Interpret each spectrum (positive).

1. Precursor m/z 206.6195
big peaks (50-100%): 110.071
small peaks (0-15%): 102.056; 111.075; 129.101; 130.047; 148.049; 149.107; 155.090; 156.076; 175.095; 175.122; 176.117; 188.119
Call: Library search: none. No formula scored well. Retention time: 0.8 min.

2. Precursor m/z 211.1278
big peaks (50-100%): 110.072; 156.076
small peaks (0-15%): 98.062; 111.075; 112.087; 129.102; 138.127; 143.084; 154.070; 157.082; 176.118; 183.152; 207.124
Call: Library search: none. No formula scored well. Retention time: 0.8 min.

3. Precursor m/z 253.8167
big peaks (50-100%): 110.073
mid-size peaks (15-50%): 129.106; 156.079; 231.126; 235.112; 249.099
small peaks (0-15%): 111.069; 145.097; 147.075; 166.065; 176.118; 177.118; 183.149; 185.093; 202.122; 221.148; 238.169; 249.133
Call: Ion formula probably C3BrCl2KNO+. Some main peaks are unassigned, so the spectrum may be mixed. Retention time: 0.9 min.

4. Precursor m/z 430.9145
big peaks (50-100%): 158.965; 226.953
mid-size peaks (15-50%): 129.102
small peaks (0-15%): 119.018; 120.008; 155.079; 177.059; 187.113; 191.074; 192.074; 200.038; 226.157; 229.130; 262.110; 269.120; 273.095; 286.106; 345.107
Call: Reads as salt cluster ion (C6O6F9Na4+). This scan alone may not settle the call. Confidence 0.93. Retention time: 0.9 min.

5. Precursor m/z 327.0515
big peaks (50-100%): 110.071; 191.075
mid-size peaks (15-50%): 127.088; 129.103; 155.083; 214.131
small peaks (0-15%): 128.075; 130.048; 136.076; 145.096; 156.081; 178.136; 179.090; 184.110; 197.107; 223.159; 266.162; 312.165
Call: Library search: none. No formula scored well. Small ions: 156.081 C11H10N+, 129.103 C6H13N2O+, 110.071 C5H8N3+. Often a marker: 110.071 (histidine immonium); isomers are possible. Retention time: 0.9 min.

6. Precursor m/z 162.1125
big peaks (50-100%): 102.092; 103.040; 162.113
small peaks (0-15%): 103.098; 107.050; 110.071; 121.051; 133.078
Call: Ion formula C7H16NO3+; adduct and structure open. This scan alone may not settle the call. Retention time: 0.9 min.

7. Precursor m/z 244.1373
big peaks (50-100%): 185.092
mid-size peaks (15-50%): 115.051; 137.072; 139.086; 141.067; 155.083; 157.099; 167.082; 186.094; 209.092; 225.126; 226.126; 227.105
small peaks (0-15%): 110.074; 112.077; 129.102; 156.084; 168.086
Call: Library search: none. No formula scored well. Losses from the precursor: H2O to 226.126. Retention time: 1.0 min.

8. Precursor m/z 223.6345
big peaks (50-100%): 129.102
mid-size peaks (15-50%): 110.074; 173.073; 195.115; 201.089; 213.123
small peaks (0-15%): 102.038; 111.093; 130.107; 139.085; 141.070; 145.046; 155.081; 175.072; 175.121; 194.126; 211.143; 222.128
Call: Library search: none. No formula scored well. Retention time: 1.0 min.

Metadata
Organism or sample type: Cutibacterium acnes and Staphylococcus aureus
Acquired on: maXis
Study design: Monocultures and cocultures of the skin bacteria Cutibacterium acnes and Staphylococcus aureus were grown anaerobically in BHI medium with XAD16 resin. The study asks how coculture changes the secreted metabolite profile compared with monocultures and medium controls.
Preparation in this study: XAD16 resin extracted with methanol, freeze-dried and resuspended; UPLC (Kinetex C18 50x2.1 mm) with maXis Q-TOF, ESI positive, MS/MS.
Setting: anaerobic
Material: culture XAD16 extract
Strain: KPA171202 and JE2
Medium: BHI with XAD16
Treatment: coculture
Method: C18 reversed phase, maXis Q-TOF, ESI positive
Extract: methanol-water (4:1)
Title: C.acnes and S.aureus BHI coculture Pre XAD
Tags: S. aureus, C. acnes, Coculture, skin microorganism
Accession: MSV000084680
